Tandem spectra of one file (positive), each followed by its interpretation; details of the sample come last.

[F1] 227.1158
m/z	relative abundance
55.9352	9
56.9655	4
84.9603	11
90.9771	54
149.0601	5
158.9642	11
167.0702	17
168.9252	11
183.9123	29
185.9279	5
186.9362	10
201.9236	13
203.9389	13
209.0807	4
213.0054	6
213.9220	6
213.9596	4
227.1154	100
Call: Reads as inorganic or metal-containing ion. This scan alone may not settle the call. (p = 0.78) The spectrum may be mixed. Eluted at 0.6 min. Energy setting: 40.

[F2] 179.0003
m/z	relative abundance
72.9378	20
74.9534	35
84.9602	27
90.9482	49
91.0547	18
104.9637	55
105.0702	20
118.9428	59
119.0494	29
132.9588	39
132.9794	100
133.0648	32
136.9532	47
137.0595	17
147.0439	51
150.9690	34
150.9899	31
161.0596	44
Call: Reads as inorganic or metal-containing ion. (p = 0.80) The spectrum may be mixed. Eluted at 0.6 min. Energy setting: 40.

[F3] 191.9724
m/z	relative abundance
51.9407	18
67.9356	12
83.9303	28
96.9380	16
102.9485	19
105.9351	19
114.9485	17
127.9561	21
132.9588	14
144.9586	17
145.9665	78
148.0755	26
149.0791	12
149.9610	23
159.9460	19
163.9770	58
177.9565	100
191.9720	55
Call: Reads as inorganic or metal-containing ion. (p = 0.80) The spectrum may be mixed. Eluted at 0.6 min. Energy setting: 40.

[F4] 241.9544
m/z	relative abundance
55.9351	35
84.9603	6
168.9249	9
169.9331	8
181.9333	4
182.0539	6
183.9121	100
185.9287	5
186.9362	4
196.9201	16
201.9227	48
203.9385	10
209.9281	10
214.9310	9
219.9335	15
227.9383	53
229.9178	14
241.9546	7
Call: Reads as inorganic or metal-containing ion. (p = 0.80). Eluted at 0.6 min. Energy setting: 40.

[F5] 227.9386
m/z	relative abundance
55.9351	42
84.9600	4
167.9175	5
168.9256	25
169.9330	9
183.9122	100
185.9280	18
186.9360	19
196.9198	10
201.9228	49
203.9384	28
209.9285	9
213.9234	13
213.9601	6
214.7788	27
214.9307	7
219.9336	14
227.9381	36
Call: Reads as inorganic or metal-containing ion. (p = 0.80) The spectrum may be mixed. Eluted at 0.6 min. Energy setting: 40.

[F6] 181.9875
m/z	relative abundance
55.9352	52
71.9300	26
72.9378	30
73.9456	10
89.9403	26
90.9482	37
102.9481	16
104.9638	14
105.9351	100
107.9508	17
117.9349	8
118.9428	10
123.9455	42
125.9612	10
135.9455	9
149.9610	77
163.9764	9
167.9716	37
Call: Reads as inorganic or metal-containing ion. (p = 0.80). Eluted at 0.6 min. Energy setting: 40.

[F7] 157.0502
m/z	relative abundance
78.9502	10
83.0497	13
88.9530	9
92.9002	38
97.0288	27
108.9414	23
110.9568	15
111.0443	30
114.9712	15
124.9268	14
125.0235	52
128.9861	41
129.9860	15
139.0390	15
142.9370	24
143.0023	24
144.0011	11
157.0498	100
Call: Mass differences fit CH4O to 125.0235, CH2O2 to 111.0443, C2H4O2 to 97.0288. Composition C7H9O4+; not identified further. The spectrum may be mixed. Eluted at 0.6 min. Energy setting: 40.

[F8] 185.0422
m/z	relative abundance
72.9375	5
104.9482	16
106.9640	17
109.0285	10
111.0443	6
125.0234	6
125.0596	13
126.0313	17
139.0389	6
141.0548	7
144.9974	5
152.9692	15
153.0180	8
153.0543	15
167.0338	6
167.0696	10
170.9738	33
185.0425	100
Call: Composition C6H10NaO5+; not identified further. This ion alone may not settle the call. Eluted at 0.6 min. Energy setting: 40.

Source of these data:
Sample origin: Triticum aestivum
Mass spectrometer: Thermo Q Exactive HF-X Orbitrap
Method: positive polarity, C18
Material: grain
Strain: Zhengmai 7698
Extract: 80% methanol
Sample: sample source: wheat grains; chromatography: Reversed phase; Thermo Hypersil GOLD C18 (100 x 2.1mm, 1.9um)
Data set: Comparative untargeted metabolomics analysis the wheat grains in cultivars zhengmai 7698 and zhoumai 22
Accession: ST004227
